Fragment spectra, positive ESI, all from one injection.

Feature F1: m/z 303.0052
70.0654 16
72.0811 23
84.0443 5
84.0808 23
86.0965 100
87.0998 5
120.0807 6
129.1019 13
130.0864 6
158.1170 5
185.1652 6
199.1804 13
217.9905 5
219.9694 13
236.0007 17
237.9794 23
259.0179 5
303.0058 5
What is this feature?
Reads as iron adduct ion (FeC12H11N2O4+). A better scan would help confirm this. (p = 0.73). Elutes at 1.5 min.

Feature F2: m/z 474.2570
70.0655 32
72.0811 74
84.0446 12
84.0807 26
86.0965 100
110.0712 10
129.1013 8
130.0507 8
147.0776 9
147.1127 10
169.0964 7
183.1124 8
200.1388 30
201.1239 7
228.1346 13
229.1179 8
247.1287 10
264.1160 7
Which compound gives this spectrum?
Ion formula probably C20H36N5O8+. A better scan would help confirm this. (p = 0.72). Elutes at 1.4 min.
Assigned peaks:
  m/z 247.1287 C10H19N2O5+
  m/z 229.1179 C10H17N2O4+
  m/z 228.1346 C10H18N3O3+
  m/z 201.1239 C9H17N2O3+
  m/z 200.1388 C9H18N3O2+
  m/z 183.1124 C9H15N2O2+
  m/z 169.0964 C8H13N2O2+
  m/z 147.1127 C6H15N2O2+
  m/z 130.0507 C5H8NO3+
  m/z 110.0712 C5H8N3+
  m/z 86.0965 C5H12N+
  m/z 84.0807 C5H10N+
  m/z 84.0446 C4H6NO+
  m/z 72.0811 C4H10N+
  m/z 70.0655 C4H8N+

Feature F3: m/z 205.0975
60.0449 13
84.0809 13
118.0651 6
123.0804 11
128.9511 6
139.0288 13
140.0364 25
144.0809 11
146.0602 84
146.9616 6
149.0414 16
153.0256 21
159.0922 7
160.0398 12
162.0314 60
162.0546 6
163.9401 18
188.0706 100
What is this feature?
[M+H]+ of C11H12N2O2; best candidate, uncertain: Tryptophan, NC(Cc1c[nH]c2ccccc12)C(=O)O. (p = 0.51). Elutes at 1.5 min.
Chance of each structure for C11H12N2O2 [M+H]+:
  Tryptophan, NC(Cc1c[nH]c2ccccc12)C(=O)O: 0.51
  other: 0.49
Assigned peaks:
  m/z 188.0706 C11H10NO2+ (loss of NH3)
  m/z 162.0546 C9H8NO2+ (loss of C2H5N)
  m/z 160.0398 C9H6NO2+ (loss of C2H7N)
  m/z 159.0922 C10H11N2+ (loss of CH2O2)
  m/z 146.0602 C9H8NO+ (loss of C2H5NO)
  m/z 144.0809 C10H10N+ (loss of CH3NO2)
  m/z 123.0804 C8H11O+ (loss of C3H2N2O)
  m/z 118.0651 C8H8N+ (loss of C3H5NO2)
  m/z 84.0809 C5H10N+
  m/z 60.0449 C2H6NO+

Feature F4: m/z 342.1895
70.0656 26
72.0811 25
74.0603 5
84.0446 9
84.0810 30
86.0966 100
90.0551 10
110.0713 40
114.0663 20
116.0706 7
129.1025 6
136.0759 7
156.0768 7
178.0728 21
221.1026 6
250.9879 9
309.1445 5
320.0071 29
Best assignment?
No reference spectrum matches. Formula: undetermined. By mass alone: 156.0768 C6H10N3O2+, 136.0759 C8H10NO+, 129.1025 C6H13N2O+, 116.0706 C5H10NO2+, 90.0551 C3H8NO2+, 86.0966 C5H12N+, 84.0810 C5H10N+, 84.0446 C4H6NO+, 72.0811 C4H10N+, 70.0656 C4H8N+. Commonly read as 86.0966 (leucine or isoleucine immonium), 84.0810 (lysine or pipecolate immonium), 70.0656 (proline immonium), though other structures fit. Elutes at 1.5 min.

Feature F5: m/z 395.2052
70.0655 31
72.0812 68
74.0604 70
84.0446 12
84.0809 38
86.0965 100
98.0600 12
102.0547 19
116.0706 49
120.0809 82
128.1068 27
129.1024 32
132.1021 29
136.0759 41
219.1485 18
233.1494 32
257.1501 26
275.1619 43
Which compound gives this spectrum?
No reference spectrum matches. Formula: undetermined. By mass alone: 136.0759 C8H10NO+, 132.1021 C6H14NO2+, 129.1024 C6H13N2O+, 120.0809 C8H10N+, 116.0706 C5H10NO2+, 102.0547 C4H8NO2+, 86.0965 C5H12N+, 84.0809 C5H10N+, 84.0446 C4H6NO+, 74.0604 C3H8NO+, 72.0812 C4H10N+, 70.0655 C4H8N+. Commonly read as 136.0759 (tyrosine immonium), 120.0809 (phenylalanine immonium), 86.0965 (leucine or isoleucine immonium), though other structures fit. Elutes at 1.4 min.

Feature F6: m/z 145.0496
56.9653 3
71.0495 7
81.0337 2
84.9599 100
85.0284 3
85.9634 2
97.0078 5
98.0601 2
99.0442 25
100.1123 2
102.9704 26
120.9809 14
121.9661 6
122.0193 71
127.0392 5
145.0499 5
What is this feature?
Ion formula probably C6H9O4+. Some main peaks are unassigned, so the spectrum may be mixed. Elutes at 1.5 min.

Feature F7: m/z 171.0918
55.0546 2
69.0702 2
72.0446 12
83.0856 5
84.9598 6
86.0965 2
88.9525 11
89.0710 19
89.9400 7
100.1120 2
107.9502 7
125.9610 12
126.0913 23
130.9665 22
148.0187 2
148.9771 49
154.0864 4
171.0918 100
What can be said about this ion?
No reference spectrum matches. Formula: undetermined. By mass alone: 83.0856 C6H11+. Elutes at 1.4 min.

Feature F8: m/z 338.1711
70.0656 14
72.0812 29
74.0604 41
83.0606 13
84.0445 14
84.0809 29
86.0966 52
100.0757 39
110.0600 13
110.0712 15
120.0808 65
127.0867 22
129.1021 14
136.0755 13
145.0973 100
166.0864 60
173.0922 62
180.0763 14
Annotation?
[M+H]+ of C16H23N3O5; a weak lead is Thr-Ala-Phe, CC(NC(=O)C(N)C(C)O)C(=O)NC(Cc1ccccc1)C(=O)O or something close to it. (p = 0.52). Elutes at 1.5 min.
Chance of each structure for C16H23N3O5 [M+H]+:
  Thr-Ala-Phe, CC(NC(=O)C(N)C(C)O)C(=O)NC(Cc1ccccc1)C(=O)O: 0.27
  Ala-Thr-Phe, CC(N)C(=O)NC(C(=O)NC(Cc1ccccc1)C(=O)O)C(C)O: 0.05
  other: 0.68
Assigned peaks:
  m/z 180.0763 C8H10N3O2+
  m/z 173.0922 C7H13N2O3+
  m/z 166.0864 C9H12NO2+
  m/z 145.0973 C6H13N2O2+
  m/z 136.0755 C8H10NO+
  m/z 129.1021 C6H13N2O+
  m/z 127.0867 C6H11N2O+
  m/z 120.0808 C8H10N+
  m/z 110.0712 C5H8N3+
  m/z 110.0600 C6H8NO+
  m/z 100.0757 C5H10NO+
  m/z 86.0966 C5H12N+
  m/z 84.0809 C5H10N+
  m/z 84.0445 C4H6NO+
  m/z 83.0606 C4H7N2+
  m/z 74.0604 C3H8NO+
  m/z 72.0812 C4H10N+
  m/z 70.0656 C4H8N+

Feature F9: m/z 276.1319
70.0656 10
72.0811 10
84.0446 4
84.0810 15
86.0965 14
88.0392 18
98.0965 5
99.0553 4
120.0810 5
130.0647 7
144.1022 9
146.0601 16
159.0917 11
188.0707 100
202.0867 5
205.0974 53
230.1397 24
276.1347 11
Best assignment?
Likely Alanyl-tryptophan, CC(N)C(=O)NC(Cc1c[nH]c2ccccc12)C(=O)O or a close isomer (C14H17N3O3, [M+H]+). Likely class: Carboxylic acids and derivatives. (p = 0.70). Elutes at 1.5 min.
Chance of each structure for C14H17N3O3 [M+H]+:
  Alanyl-tryptophan, CC(N)C(=O)NC(Cc1c[nH]c2ccccc12)C(=O)O: 0.70
  other: 0.30
Assigned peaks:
  m/z 276.1347 precursor
  m/z 205.0974 C11H13N2O2+ (loss of C3H5NO)
  m/z 202.0867 C12H12NO2+ (loss of C2H6N2O)
  m/z 188.0707 C11H10NO2+ (loss of C3H8N2O)
  m/z 159.0917 C10H11N2+
  m/z 146.0601 C9H8NO+
  m/z 144.1022 C7H14NO2+
  m/z 130.0647 C9H8N+
  m/z 120.0810 C8H10N+
  m/z 99.0553 C4H7N2O+
  m/z 98.0965 C6H12N+
  m/z 88.0392 C3H6NO2+
  m/z 86.0965 C5H12N+
  m/z 84.0810 C5H10N+
  m/z 84.0446 C4H6NO+
  m/z 72.0811 C4H10N+
  m/z 70.0656 C4H8N+

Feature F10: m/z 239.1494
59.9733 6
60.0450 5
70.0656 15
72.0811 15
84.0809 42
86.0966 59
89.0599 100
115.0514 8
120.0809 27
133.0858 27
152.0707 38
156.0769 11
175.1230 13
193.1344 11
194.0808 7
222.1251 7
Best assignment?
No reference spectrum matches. Formula: undetermined. By mass alone: 152.0707 C8H10NO2+, 120.0809 C8H10N+, 89.0599 C4H9O2+, 86.0966 C5H12N+, 84.0809 C5H10N+, 72.0811 C4H10N+, 70.0656 C4H8N+, 60.0450 C2H6NO+. Commonly read as 120.0809 (phenylalanine immonium), 89.0599 (polyethylene glycol unit), 86.0966 (leucine or isoleucine immonium), though other structures fit. Elutes at 1.4 min.

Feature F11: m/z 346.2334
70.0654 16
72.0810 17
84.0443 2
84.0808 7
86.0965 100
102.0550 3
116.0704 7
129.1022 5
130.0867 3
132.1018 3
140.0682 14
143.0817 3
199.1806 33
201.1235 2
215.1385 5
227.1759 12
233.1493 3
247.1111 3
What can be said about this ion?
[M+H]+ of C16H31N3O5; a weak lead is Leu-Leu-Thr, CC(C)CC(N)C(=O)NC(CC(C)C)C(=O)NC(C(=O)O)C(C)O or something close to it. Likely class: Polypeptides. (p = 0.50). Elutes at 1.5 min.
Assigned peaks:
  m/z 227.1759 C12H23N2O2+
  m/z 215.1385 C10H19N2O3+
  m/z 199.1806 C11H23N2O+
  m/z 129.1022 C6H13N2O+
  m/z 116.0704 C5H10NO2+
  m/z 86.0965 C5H12N+
  m/z 84.0808 C5H10N+
  m/z 72.0810 C4H10N+
  m/z 70.0654 C4H8N+

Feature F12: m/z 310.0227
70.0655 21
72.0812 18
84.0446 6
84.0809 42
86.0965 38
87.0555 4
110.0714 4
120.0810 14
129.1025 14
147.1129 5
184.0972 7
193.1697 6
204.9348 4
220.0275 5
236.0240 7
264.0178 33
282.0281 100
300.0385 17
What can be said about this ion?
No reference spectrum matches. Formula: undetermined. Neutral losses: CO to 282.0281, CH2O2 to 264.0178. By mass alone: 86.0965 C5H12N+, 84.0809 C5H10N+, 84.0446 C4H6NO+, 72.0812 C4H10N+, 70.0655 C4H8N+. Commonly read as 86.0965 (leucine or isoleucine immonium), 84.0809 (lysine or pipecolate immonium), 70.0655 (proline immonium), though other structures fit. Elutes at 1.4 min.

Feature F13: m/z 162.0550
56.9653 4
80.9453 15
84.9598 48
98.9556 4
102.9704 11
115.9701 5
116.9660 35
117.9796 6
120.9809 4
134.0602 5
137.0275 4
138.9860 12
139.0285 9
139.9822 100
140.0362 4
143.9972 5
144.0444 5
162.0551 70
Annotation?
Reads as magnesium adduct ion (MgC3H12N3OS+). (p = 0.56). Elutes at 1.4 min.

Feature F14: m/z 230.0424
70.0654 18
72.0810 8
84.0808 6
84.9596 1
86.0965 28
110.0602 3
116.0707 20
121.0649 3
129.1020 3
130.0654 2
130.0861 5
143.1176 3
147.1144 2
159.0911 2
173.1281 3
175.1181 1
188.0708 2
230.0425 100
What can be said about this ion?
Ion formula probably C10H9NNaO4+. This ion alone may not settle the call. Elutes at 1.5 min.

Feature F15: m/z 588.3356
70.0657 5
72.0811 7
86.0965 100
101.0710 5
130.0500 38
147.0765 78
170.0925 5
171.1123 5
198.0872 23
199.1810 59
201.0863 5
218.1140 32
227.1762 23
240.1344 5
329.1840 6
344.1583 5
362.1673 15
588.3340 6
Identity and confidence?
Likely formula C25H45N7O9 ([M+H]+, ion C25H46N7O9+). Likely class: Polypeptides. (p = 0.90). Elutes at 1.4 min.
Assigned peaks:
  m/z 588.3340 precursor
  m/z 362.1673 C13H24N5O7+
  m/z 240.1344 C11H18N3O3+
  m/z 227.1762 C12H23N2O2+
  m/z 201.0863 C8H13N2O4+
  m/z 199.1810 C11H23N2O+
  m/z 198.0872 C8H12N3O3+
  m/z 171.1123 C8H15N2O2+
  m/z 170.0925 C7H12N3O2+
  m/z 147.0765 C5H11N2O3+
  m/z 130.0500 C5H8NO3+
  m/z 101.0710 C4H9N2O+
  m/z 86.0965 C5H12N+
  m/z 72.0811 C4H10N+
  m/z 70.0657 C4H8N+
